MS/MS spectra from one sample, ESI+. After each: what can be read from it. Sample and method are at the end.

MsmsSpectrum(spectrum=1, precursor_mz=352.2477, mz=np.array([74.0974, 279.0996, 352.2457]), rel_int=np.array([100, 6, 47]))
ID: By mass alone: 74.0974 C4H12N+. Candidate ion formulas, none certain: C20H34NO4+ (40% of fragment height). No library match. Retention time: 8.9 min.

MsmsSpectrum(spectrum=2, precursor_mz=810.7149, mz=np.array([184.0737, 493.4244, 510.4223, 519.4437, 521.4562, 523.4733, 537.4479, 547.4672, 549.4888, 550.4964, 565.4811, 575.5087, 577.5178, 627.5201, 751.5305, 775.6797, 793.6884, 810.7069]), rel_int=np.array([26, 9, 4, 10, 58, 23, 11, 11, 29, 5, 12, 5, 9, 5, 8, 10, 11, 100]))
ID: Mass differences fit NH3 to 793.6884, H2O + NH3 to 775.6797. No formula scored well. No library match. Retention time: 8.8 min.

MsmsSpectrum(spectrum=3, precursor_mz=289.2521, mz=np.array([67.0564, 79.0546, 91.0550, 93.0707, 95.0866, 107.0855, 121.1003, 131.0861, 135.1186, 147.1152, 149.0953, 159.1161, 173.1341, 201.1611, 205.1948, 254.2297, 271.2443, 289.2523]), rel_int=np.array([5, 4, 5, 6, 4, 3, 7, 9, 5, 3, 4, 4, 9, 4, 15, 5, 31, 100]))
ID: Best ion formula, uncertain: C20H33O+. Possibly formed in the source. Retention time: 8.4 min.

MsmsSpectrum(spectrum=4, precursor_mz=436.3439, mz=np.array([71.0859, 88.1105, 113.1300, 149.0226, 167.0351, 217.0531, 261.0504, 261.1502, 279.1615, 309.2298, 349.2264, 353.1701, 353.2126, 377.1280, 391.2835, 436.3449]), rel_int=np.array([4, 3, 3, 58, 18, 6, 3, 4, 10, 3, 3, 3, 6, 18, 53, 100]), label=["C5H11+", "", "", "C8H5O3+", "", "", "", "", "", "", "", "", "", "", "C24H39O4+ (C2H7N lost)", "C26H46NO4+ precursor"])
ID: C26H46NO4+; most likely C26H42O4 as [M+NH4]+. No structure assigned. This scan alone may not settle the call. Retention time: 8.8 min.

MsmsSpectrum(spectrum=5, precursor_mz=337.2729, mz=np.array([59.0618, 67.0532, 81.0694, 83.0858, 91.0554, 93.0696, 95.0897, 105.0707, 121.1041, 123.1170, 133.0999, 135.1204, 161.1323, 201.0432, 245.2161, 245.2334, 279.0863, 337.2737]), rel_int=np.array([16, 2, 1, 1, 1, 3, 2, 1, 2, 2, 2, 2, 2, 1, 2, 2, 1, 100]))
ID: Best ion formula, uncertain: C21H37O3+. This spectrum alone may not be enough to confirm it. Retention time: 7.8 min.

MsmsSpectrum(spectrum=6, precursor_mz=706.5978, mz=np.array([59.0627, 265.2543, 291.2686, 355.2844, 381.2996, 407.3138, 409.3329, 435.3455, 601.5197, 629.5511, 630.6198, 671.5782, 689.5759, 706.5992]), rel_int=np.array([6, 2, 2, 3, 40, 22, 10, 2, 8, 21, 2, 2, 7, 100]), label=["", "C18H33O+", "C20H35O+", "C21H39O4+", "C23H41O4+", "C25H43O4+", "C25H45O4+", "C27H47O4+", "C39H69O4+ (C4H11NO2 lost)", "C41H73O4+ (C2H7NO2 lost)", "", "", "C43H77O6+ (NH3 lost)", "C43H80NO6+ precursor"])
ID: Best ion formula, uncertain: C43H80NO6+. Retention time: 8.6 min.

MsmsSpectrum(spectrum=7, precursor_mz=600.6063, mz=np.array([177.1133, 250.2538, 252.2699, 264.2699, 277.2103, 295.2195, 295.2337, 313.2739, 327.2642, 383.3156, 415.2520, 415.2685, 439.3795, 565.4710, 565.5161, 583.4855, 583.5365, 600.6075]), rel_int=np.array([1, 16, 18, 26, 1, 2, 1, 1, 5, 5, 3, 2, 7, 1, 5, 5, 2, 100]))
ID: Candidate ion formulas, none certain: C41H78NO+ (36% of fragment height). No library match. Retention time: 8.7 min.

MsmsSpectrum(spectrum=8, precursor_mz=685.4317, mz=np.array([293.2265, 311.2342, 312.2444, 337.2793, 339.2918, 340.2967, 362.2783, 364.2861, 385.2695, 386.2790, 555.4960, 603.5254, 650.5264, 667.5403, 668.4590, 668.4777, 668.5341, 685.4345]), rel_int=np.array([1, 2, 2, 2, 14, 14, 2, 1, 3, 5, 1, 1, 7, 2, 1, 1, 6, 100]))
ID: Best ion formula, uncertain: C42H63NaO4P+. This ion alone may not settle the call. Retention time: 7.6 min.

MsmsSpectrum(spectrum=9, precursor_mz=730.5765, mz=np.array([307.3006, 311.2568, 339.2900, 392.2925, 420.3238, 462.3012, 589.5540, 712.5629, 730.5744]), rel_int=np.array([2, 5, 38, 19, 3, 2, 12, 2, 100]), label=["C21H39O+", "C19H35O3+", "C21H39O3+", "", "C22H47NO4P+", "", "C39H73O3+ (C2H8NO4P lost)", "C41H79NO6P+ (H2O lost)", "C41H81NO7P+ precursor"])
ID: A weak lead: PE O-36:2, C41H80NO7P, [M+H]+. Retention time: 7.7 min.

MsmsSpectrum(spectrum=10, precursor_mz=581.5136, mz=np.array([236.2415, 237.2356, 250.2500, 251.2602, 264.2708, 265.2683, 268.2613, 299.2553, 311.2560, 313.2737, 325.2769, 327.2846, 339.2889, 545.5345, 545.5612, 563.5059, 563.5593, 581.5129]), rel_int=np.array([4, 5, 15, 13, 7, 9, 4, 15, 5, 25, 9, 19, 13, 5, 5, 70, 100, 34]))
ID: The ion is C36H69O5+. Retention time: 7.7 min.

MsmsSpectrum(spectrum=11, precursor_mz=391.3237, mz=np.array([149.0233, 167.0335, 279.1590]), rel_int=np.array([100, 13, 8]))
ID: C25H43O3+; most likely C25H42O3 as [M+H]+. No structure assigned. Retention time: 8.3 min.

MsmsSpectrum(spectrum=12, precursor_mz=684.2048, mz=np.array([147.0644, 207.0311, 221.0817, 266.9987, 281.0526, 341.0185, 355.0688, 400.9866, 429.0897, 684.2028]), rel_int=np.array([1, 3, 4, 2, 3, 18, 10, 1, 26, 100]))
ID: Reads as siloxane background ion. Retention time: 8.1 min.

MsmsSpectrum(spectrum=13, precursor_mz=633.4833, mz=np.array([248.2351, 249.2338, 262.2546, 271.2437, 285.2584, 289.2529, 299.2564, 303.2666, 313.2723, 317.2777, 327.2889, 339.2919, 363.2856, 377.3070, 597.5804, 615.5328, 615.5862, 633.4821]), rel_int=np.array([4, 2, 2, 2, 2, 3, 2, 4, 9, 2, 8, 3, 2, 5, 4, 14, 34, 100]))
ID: Best ion formula, uncertain: C37H70KO5+. This ion alone may not settle the call. Retention time: 8.0 min.

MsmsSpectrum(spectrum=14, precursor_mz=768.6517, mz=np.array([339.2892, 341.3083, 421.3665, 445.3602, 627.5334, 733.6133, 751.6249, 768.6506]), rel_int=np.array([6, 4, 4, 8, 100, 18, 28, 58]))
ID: Mass differences fit NH3 to 751.6249, H2O + NH3 to 733.6133. No formula scored well. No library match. Retention time: 8.8 min.

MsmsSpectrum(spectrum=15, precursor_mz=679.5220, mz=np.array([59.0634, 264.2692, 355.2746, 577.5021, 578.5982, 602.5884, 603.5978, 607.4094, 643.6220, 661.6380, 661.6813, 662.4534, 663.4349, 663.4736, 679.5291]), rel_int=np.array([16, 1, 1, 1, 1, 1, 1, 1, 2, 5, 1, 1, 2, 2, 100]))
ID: The ion is C42H72NaO5+. This ion alone may not settle the call. Retention time: 8.0 min.

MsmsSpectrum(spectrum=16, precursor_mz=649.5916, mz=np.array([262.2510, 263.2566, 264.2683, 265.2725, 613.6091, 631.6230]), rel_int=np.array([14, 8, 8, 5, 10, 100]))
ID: Best ion formula, uncertain: C43H78NaO2+. This ion alone may not settle the call. Some main peaks are unassigned, so the spectrum may be mixed. Retention time: 8.7 min.

MsmsSpectrum(spectrum=17, precursor_mz=766.5334, mz=np.array([88.1103, 102.1284, 265.2573, 271.2418, 289.2544, 339.2924, 443.3168, 467.3179, 625.5203, 627.5357, 651.5251, 684.6280, 706.5132, 707.5318, 749.5161, 749.5544]), rel_int=np.array([7, 5, 6, 9, 9, 14, 100, 16, 91, 25, 5, 4, 16, 12, 7, 15]), label=["", "C6H16N+", "", "C20H31+", "C20H33O+", "C24H37N+•", "C28H43O4+", "C26H46NO4P+•", "C41H69O4+ (C2H8NO4P lost)", "C41H71O4+ (C2H6NO4P lost)", "", "", "C41H73NO6P+ (C2H4O2 lost)", "", "C43H74O8P+ (NH3 lost)", ""])
ID: A weak lead: PE 38:5, C43H76NO8P, [M+H]+. This scan alone may not settle the call. Retention time: 8.8 min.

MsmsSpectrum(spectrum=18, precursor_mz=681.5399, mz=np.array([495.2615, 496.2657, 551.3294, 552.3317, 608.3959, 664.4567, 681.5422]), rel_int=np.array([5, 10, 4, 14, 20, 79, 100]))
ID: The ion is C42H74NaO5+. This ion alone may not settle the call. Some main peaks are unassigned, so the spectrum may be mixed. Retention time: 8.2 min.

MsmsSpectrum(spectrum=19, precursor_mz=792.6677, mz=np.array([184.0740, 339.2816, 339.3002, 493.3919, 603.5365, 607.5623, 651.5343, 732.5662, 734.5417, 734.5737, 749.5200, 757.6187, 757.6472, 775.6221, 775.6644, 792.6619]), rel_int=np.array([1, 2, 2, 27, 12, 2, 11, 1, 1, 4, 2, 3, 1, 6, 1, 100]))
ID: No formula scored well. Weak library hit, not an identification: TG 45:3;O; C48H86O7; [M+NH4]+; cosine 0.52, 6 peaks. Retention time: 8.5 min.

MsmsSpectrum(spectrum=20, precursor_mz=835.6677, mz=np.array([652.6006, 776.5931, 835.6653]), rel_int=np.array([13, 25, 100]), label=["", "C44H84NNaO6P+ (C3H9N lost)", "C47H93N2NaO6P+ precursor"])
ID: Likely the lipid SM 42:2;O2 (C47H93N2O6P, [M+Na]+). Retention time: 7.7 min.

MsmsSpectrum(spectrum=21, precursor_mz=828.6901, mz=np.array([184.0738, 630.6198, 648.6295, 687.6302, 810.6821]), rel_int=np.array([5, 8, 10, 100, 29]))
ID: Mass differences fit H2O to 810.6821, C6H12O6 to 648.6295. No formula scored well. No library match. Retention time: 8.3 min.

MsmsSpectrum(spectrum=22, precursor_mz=824.6177, mz=np.array([184.0731, 278.2846, 397.3690, 626.6265, 644.6353, 662.6439, 683.5988, 765.5768, 806.6888]), rel_int=np.array([5, 20, 5, 12, 49, 7, 75, 23, 100]), label=["C5H15NO4P+", "C19H36N+", "C25H49O3+", "C43H80NO+ (C4H7O7P lost)", "C43H82NO2+ (C4H5O6P lost)", "C43H84NO3+ (C4H3O5P lost)", "C45H79O4+ (C2H8NO4P lost)", "C45H82O7P+ (C2H5NO lost)", ""])
ID: Best ion formula, uncertain: C47H87NO8P+. Retention time: 8.1 min.

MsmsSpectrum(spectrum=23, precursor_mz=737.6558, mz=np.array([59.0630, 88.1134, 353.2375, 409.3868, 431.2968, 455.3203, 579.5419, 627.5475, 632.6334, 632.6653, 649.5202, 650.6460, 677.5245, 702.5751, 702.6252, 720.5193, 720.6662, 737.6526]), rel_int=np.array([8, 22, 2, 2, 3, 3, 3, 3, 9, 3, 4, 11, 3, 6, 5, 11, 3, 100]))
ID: Best ion formula, uncertain: C48H85N2O3+. This ion alone may not settle the call. Retention time: 8.8 min.

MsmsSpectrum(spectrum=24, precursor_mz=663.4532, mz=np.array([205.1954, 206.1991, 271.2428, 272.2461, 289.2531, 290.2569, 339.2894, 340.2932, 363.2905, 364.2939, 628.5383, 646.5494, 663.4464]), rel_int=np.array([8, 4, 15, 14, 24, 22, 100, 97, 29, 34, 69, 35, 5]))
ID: C42H64O4P+; most likely C42H63O4P as [M+H]+. No structure assigned. Some main peaks are unassigned, so the spectrum may be mixed. Retention time: 8.0 min.

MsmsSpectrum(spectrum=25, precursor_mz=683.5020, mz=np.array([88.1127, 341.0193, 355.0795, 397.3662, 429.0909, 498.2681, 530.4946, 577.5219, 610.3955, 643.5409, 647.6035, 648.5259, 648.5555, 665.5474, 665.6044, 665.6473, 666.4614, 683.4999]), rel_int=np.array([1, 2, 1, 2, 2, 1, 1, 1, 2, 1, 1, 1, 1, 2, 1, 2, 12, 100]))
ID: Best ion formula, uncertain: C41H72KO5+. This ion alone may not settle the call. Retention time: 8.0 min.

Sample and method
Sample origin: Homo sapiens
This injection: genotype: GCKR knockdown (shRNA); medium: delipidated serum DMEM; strain: HuH-7_Lok; material: HuH-7_Lok liver cell line cells; treatment: BSA-oleate; dose: 200 µM oleate for 24 h
Data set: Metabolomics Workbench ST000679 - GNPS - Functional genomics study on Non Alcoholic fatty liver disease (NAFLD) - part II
